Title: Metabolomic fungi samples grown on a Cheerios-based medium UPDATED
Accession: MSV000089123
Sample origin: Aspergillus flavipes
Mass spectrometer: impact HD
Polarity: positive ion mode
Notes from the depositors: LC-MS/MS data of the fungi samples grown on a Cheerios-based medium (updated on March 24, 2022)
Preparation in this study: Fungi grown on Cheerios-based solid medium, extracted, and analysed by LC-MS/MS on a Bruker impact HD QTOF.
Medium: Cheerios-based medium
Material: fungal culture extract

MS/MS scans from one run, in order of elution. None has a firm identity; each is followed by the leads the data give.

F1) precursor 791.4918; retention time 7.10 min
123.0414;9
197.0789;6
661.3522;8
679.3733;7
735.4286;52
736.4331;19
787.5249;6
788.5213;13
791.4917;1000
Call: Best ion formula, uncertain: C42H72NaO12+. A better scan would help confirm this. Confidence 0.74.
Peak assignments: 791.4917 = precursor; 735.4286 = C38H64NaO12+ (C4H8 lost); 197.0789 = C8H14NaO4+

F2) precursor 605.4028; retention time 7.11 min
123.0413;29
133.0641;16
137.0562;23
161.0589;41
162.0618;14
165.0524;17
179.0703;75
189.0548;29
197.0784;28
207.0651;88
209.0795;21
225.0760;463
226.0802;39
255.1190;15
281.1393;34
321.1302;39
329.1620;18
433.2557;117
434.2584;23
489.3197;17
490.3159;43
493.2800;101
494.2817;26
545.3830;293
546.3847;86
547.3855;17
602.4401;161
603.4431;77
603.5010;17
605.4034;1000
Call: Best ion formula, uncertain: C33H58NaO8+. Confidence 0.58.
Peak assignments: 605.4034 = precursor; 545.3830 = C33H53O6+ (H5NaO2 lost); 433.2557 = C23H38NaO6+; 321.1302 = C15H22NaO6+; 225.0760 = C11H13O5+; 209.0795 = C11H13O4+; 207.0651 = C11H11O4+; 197.0784 = C8H14NaO4+; 189.0548 = C11H9O3+; 179.0703 = C10H11O3+; 161.0589 = C10H9O2+; 137.0562 = C6H10NaO2+

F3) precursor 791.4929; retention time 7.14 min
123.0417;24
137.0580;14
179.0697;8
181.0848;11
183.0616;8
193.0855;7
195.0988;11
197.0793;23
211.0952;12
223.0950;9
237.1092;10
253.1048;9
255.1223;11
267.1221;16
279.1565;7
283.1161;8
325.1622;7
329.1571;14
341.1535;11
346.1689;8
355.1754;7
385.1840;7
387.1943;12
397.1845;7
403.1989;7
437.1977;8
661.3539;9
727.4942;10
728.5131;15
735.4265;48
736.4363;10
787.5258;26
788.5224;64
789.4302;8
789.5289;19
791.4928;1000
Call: Best ion formula, uncertain: C42H72NaO12+. A better scan would help confirm this. Confidence 0.71.
Peak assignments: 791.4928 = precursor; 736.4363 = C38H65NaO12+•; 735.4265 = C38H64NaO12+ (C4H8 lost); 661.3539 = C34H54NaO11+; 437.1977 = C17H34NaO11+; 397.1845 = C20H29O8+; 387.1943 = C26H27O3+; 385.1840 = C19H29O8+; 341.1535 = C24H21O2+; 329.1571 = C14H26NaO7+; 325.1622 = C15H26NaO6+; 283.1161 = C14H19O6+; 279.1565 = C14H24NaO4+; 267.1221 = C14H19O5+; 255.1223 = C13H19O5+; 253.1048 = C11H18NaO5+; 237.1092 = C11H18NaO4+; 223.0950 = C12H15O4+; 211.0952 = C11H15O4+; 195.0988 = C9H16NaO3+; 193.0855 = C11H13O3+; 183.0616 = C7H12NaO4+; 181.0848 = C10H13O3+; 179.0697 = C10H11O3+; 137.0580 = C6H10NaO2+

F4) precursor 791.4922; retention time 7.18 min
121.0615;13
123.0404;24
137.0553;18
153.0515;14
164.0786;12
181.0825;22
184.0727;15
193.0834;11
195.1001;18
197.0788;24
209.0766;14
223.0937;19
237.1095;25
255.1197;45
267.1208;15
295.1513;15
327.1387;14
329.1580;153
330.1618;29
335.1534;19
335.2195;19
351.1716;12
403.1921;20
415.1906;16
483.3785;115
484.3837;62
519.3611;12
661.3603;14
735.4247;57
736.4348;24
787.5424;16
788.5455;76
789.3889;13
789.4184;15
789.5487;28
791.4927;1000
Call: Best ion formula, uncertain: C42H72NaO12+. A better scan would help confirm this. Confidence 0.75.
Peak assignments: 791.4927 = precursor; 736.4348 = C38H65NaO12+•; 483.3785 = C30H52NaO3+; 415.1906 = C27H27O4+; 403.1921 = C17H32NaO9+; 335.2195 = C18H32NaO4+; 329.1580 = C16H25O7+; 295.1513 = C14H24NaO5+; 255.1197 = C11H20NaO5+; 237.1095 = C11H18NaO4+; 223.0937 = C10H16NaO4+; 197.0788 = C8H14NaO4+; 193.0834 = C9H14NaO3+; 181.0825 = C8H14NaO3+; 153.0515 = C6H10NaO3+; 121.0615 = C6H10NaO+

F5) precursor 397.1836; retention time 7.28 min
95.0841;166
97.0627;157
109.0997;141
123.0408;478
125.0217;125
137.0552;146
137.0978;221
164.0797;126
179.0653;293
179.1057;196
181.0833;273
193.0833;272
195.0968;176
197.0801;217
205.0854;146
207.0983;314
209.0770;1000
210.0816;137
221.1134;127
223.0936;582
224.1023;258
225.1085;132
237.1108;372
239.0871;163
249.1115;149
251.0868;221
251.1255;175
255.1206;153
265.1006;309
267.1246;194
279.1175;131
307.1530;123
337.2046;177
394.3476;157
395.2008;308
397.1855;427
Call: Best ion formula, uncertain: C18H30NaO8+. A better scan would help confirm this. Confidence 0.75.
Peak assignments: 397.1855 = precursor; 307.1530 = C17H23O5+ (CH7NaO3 lost); 255.1206 = C11H20NaO5+; 251.1255 = C12H20NaO4+; 237.1108 = C13H17O4+; 225.1085 = C10H18NaO4+; 223.0936 = C10H16NaO4+; 221.1134 = C11H18NaO3+; 207.0983 = C10H16NaO3+; 205.0854 = C12H13O3+; 197.0801 = C10H13O4+; 193.0833 = C9H14NaO3+; 181.0833 = C8H14NaO3+; 179.1057 = C11H15O2+; 97.0627 = C4H10NaO+

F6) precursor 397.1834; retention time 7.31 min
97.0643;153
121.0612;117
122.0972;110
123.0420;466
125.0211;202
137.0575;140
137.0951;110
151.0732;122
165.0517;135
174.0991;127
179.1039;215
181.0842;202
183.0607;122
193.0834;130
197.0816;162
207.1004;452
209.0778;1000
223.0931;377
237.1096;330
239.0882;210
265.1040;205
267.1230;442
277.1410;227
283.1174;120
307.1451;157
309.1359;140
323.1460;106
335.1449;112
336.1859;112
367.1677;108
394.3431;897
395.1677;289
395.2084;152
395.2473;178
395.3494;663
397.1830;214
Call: Best ion formula, uncertain: C18H30NaO8+. Confidence 0.77.
Peak assignments: 397.1830 = precursor; 335.1449 = C16H24NaO6+ (C2H6O2 lost); 323.1460 = C15H24NaO6+ (C3H6O2 lost); 283.1174 = C14H19O6+; 277.1410 = C14H22NaO4+; 267.1230 = C14H19O5+; 265.1040 = C12H18NaO5+; 239.0882 = C10H16NaO5+; 237.1096 = C11H18NaO4+; 223.0931 = C10H16NaO4+; 209.0778 = C9H14NaO4+; 207.1004 = C12H15O3+; 193.0834 = C9H14NaO3+; 179.1039 = C9H16NaO2+; 165.0517 = C7H10NaO3+; 151.0732 = C7H12NaO2+; 137.0951 = C9H13O+; 137.0575 = C6H10NaO2+; 125.0211 = C4H6NaO3+; 121.0612 = C6H10NaO+; 97.0643 = C6H9O+

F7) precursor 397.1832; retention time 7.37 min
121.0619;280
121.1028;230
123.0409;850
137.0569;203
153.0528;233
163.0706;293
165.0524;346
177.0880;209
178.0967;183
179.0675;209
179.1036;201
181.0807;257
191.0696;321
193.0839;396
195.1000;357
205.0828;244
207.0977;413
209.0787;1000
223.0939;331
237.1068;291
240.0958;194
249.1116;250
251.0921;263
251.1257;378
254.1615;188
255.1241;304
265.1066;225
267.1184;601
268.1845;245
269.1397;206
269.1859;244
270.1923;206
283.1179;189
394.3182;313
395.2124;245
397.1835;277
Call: Best ion formula, uncertain: C18H30NaO8+. A better scan would help confirm this. Confidence 0.75.
Peak assignments: 397.1835 = precursor; 283.1179 = C14H19O6+; 251.1257 = C12H20NaO4+; 223.0939 = C10H16NaO4+; 209.0787 = C9H14NaO4+; 205.0828 = C10H14NaO3+; 193.0839 = C9H14NaO3+; 191.0696 = C11H11O3+; 179.1036 = C9H16NaO2+; 179.0675 = C8H12NaO3+; 177.0880 = C9H14NaO2+; 165.0524 = C7H10NaO3+; 153.0528 = C6H10NaO3+; 137.0569 = C6H10NaO2+; 121.0619 = C6H10NaO+

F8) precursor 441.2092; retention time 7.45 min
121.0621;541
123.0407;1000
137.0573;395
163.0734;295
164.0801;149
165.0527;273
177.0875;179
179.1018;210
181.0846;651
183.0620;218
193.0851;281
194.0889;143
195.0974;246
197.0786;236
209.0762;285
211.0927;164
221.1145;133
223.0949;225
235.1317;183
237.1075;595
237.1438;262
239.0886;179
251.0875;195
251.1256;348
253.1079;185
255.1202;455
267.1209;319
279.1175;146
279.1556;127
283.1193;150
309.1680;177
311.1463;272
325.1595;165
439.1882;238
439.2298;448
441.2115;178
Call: Likely formula C20H34O9 ([M+Na]+, ion C20H34NaO9+). A better scan would help confirm this. Confidence 0.81.
Peak assignments: 441.2115 = precursor; 311.1463 = C14H24NaO6+; 309.1680 = C17H25O5+; 279.1556 = C14H24NaO4+; 255.1202 = C11H20NaO5+; 251.1256 = C12H20NaO4+; 251.0875 = C11H16NaO5+; 239.0886 = C10H16NaO5+; 235.1317 = C14H19O3+; 221.1145 = C11H18NaO3+; 211.0927 = C9H16NaO4+; 197.0786 = C8H14NaO4+; 193.0851 = C11H13O3+; 183.0620 = C7H12NaO4+; 181.0846 = C10H13O3+; 177.0875 = C9H14NaO2+; 165.0527 = C7H10NaO3+; 163.0734 = C8H12NaO2+; 137.0573 = C6H10NaO2+; 121.0621 = C6H10NaO+

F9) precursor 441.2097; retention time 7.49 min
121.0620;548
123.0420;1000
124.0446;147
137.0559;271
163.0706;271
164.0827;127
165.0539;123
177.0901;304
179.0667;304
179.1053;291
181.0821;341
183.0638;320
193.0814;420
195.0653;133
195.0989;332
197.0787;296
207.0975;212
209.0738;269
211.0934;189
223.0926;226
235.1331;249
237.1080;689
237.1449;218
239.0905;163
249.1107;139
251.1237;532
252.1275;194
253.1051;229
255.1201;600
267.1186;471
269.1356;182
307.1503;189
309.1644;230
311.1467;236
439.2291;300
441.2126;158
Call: Likely formula C20H34O9 ([M+Na]+, ion C20H34NaO9+). A better scan would help confirm this. Confidence 0.81.
Peak assignments: 441.2126 = precursor; 311.1467 = C14H24NaO6+; 307.1503 = C15H24NaO5+; 269.1356 = C12H22NaO5+; 255.1201 = C11H20NaO5+; 239.0905 = C12H15O5+; 237.1449 = C12H22NaO3+; 235.1331 = C14H19O3+; 211.0934 = C9H16NaO4+; 197.0787 = C8H14NaO4+; 195.0989 = C9H16NaO3+; 195.0653 = C10H11O4+; 183.0638 = C9H11O4+; 179.1053 = C11H15O2+; 179.0667 = C8H12NaO3+; 177.0901 = C11H13O2+; 165.0539 = C9H9O3+; 164.0827 = C10H12O2+•; 121.0620 = C6H10NaO+

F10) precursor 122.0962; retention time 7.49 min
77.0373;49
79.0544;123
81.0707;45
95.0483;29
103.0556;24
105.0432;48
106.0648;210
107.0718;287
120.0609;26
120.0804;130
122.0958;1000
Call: Likely formula C8H11N ([M+H]+, ion C8H12N+). A better scan would help confirm this. Confidence 0.83.
Peak assignments: 122.0958 = precursor; 107.0718 = C7H9N+•; 106.0648 = C7H8N+ (CH4 lost); 79.0544 = C6H7+ (C2H5N lost)
Structure candidates for C8H11N [M+H]+, most likely first: 2,4,6-Trimethylpyridine, Cc1cc(C)nc(C)c1, p=0.17; 3,5-Xylidine, Cc1cc(C)cc(N)c1, p=0.03; 2,3-Xylidine, Cc1cccc(N)c1C, p=0.03; 2,4-Dimethylaniline, Cc1ccc(N)c(C)c1, p=0.03; not listed, p=0.74

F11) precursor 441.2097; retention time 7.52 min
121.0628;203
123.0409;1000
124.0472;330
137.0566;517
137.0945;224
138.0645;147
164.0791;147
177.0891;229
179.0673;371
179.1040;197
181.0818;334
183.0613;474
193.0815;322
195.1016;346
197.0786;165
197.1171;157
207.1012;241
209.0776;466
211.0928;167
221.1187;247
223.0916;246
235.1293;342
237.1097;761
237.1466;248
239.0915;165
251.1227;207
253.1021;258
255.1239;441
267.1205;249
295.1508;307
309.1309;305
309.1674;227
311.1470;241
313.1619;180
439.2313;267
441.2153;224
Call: Likely formula C20H34O9 ([M+Na]+, ion C20H34NaO9+). A better scan would help confirm this. Confidence 0.81.
Peak assignments: 313.1619 = C14H26NaO6+; 309.1674 = C15H26NaO5+; 309.1309 = C14H22NaO6+; 295.1508 = C14H24NaO5+; 267.1205 = C12H20NaO5+; 239.0915 = C12H15O5+; 237.1466 = C12H22NaO3+; 237.1097 = C11H18NaO4+; 235.1293 = C12H20NaO3+; 211.0928 = C9H16NaO4+; 209.0776 = C9H14NaO4+; 207.1012 = C12H15O3+; 197.1171 = C11H17O3+; 197.0786 = C8H14NaO4+; 195.1016 = C11H15O3+; 179.1040 = C9H16NaO2+; 179.0673 = C8H12NaO3+; 177.0891 = C9H14NaO2+; 137.0566 = C6H10NaO2+; 121.0628 = C6H10NaO+

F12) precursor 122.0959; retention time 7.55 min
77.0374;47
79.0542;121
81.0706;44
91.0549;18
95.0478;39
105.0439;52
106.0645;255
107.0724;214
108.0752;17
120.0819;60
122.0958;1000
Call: Mass differences fit C2H7N to 77.0374. Low-mass fragments fit 106.0645 C7H8N+, 79.0542 C6H7+.

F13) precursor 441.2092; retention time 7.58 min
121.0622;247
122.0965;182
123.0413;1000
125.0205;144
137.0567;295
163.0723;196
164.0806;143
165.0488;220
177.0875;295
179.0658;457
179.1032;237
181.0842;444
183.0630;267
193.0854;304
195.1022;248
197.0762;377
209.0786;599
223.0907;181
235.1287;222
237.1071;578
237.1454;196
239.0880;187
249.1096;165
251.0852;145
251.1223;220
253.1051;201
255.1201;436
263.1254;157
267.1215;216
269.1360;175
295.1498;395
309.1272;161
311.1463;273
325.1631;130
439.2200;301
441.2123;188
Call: Likely formula C20H34O9 ([M+Na]+, ion C20H34NaO9+). A better scan would help confirm this. Confidence 0.81.
Peak assignments: 441.2123 = precursor; 325.1631 = C17H25O6+; 311.1463 = C14H24NaO6+; 269.1360 = C12H22NaO5+; 267.1215 = C14H19O5+; 263.1254 = C13H20NaO4+; 255.1201 = C11H20NaO5+; 249.1096 = C12H18NaO4+; 239.0880 = C10H16NaO5+; 237.1454 = C12H22NaO3+; 209.0786 = C9H14NaO4+; 193.0854 = C11H13O3+; 183.0630 = C7H12NaO4+; 179.1032 = C9H16NaO2+; 177.0875 = C9H14NaO2+; 163.0723 = C8H12NaO2+; 137.0567 = C6H10NaO2+; 125.0205 = C4H6NaO3+; 121.0622 = C6H10NaO+

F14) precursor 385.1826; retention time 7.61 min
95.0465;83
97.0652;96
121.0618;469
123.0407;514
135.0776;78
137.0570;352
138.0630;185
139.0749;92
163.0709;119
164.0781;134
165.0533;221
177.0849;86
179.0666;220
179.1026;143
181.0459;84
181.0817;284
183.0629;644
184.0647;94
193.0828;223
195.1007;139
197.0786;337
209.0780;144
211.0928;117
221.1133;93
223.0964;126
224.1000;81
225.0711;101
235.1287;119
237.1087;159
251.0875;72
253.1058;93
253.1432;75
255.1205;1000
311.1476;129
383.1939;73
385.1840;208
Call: Best ion formula, uncertain: C17H30NaO8+. Confidence 0.60.
Peak assignments: 385.1840 = precursor; 311.1476 = C16H23O6+ (CH7NaO2 lost); 255.1205 = C11H20NaO5+; 253.1432 = C14H21O4+; 251.0875 = C11H16NaO5+; 237.1087 = C11H18NaO4+; 211.0928 = C9H16NaO4+; 209.0780 = C9H14NaO4+; 197.0786 = C8H14NaO4+; 195.1007 = C11H15O3+; 193.0828 = C9H14NaO3+; 183.0629 = C7H12NaO4+; 181.0459 = C7H10NaO4+; 179.0666 = C8H12NaO3+; 165.0533 = C9H9O3+; 139.0749 = C8H11O2+; 137.0570 = C6H10NaO2+; 135.0776 = C7H12NaO+; 121.0618 = C6H10NaO+; 97.0652 = C6H9O+; 95.0465 = C4H8NaO+

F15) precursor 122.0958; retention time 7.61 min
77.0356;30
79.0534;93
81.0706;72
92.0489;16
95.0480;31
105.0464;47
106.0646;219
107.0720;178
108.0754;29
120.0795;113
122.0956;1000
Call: Low-mass fragments fit 106.0646 C7H8N+, 92.0489 C6H6N+.

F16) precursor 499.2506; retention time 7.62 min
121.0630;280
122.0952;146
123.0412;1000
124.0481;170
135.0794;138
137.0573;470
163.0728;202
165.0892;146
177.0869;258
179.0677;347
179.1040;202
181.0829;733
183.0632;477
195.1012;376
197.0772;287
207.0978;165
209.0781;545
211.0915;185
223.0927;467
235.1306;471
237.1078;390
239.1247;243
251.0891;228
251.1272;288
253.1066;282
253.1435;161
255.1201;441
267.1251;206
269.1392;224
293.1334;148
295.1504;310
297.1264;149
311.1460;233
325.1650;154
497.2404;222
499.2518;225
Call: Not annotated.
